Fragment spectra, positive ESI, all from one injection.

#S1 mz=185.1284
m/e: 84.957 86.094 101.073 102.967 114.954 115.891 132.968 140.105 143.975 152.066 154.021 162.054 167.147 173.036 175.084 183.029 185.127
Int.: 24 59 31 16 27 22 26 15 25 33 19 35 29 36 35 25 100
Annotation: Best ion formula, uncertain: C9H17N2O2+. Much of the strong signal is not assigned to this ion. tR 4.6 min.

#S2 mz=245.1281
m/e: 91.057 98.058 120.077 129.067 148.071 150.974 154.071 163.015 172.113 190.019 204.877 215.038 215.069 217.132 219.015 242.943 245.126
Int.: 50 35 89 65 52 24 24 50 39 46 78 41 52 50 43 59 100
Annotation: Ion formula C14H17N2O2+; adduct and structure open. Much of the strong signal is not assigned to this ion. tR 11.4 min.

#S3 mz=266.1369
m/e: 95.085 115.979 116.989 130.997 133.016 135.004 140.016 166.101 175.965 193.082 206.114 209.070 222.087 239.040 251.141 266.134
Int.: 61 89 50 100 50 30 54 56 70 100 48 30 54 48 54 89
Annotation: Best ion formula, uncertain: C12H21NNaO4+. This ion alone may not settle the call. tR 3.4 min.

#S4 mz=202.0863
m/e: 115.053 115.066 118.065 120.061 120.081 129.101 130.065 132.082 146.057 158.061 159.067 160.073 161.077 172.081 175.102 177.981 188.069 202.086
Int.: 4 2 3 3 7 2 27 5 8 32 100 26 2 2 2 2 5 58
ann: - - - - [C8H10N+] - [C9H8N+] - - - [C10H9NO+•] - - - - - [C11H10NO2+] [precursor]
Annotation: Ion formula C12H12NO2+; adduct and structure open. A better scan would help confirm this. tR 0.8 min.
Structure candidates for C12H13NO3 [M+H-H2O]+, most likely first: COC(=O)C(O)Cc1c[nH]c2ccccc12 6%; alpha-Methoxy-1H-indole-3-propanoic acid, COC(Cc1c[nH]c2ccccc12)C(=O)O 4%; something else 90%

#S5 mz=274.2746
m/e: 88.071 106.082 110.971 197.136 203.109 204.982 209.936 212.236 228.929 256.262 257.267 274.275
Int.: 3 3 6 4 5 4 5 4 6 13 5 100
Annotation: Ion formula C16H36NO2+; adduct and structure open. tR 11.5 min.

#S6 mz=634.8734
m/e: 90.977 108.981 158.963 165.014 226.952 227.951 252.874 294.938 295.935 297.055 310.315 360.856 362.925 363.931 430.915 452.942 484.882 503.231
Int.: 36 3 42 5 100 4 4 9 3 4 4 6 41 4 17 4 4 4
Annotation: Likely inorganic or metal-containing ion. tR 10.0 min.

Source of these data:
Species named by the depositors: Homo sapiens
MS platform: maXis
Extract: SPE, 100% methanol elution
Setting: anaerobic
Medium: reinforced clostridial medium
Method: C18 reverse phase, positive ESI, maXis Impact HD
Strain: Bacteroides sp. D20
Material: culture supernatant
Project: HMP cultures full set
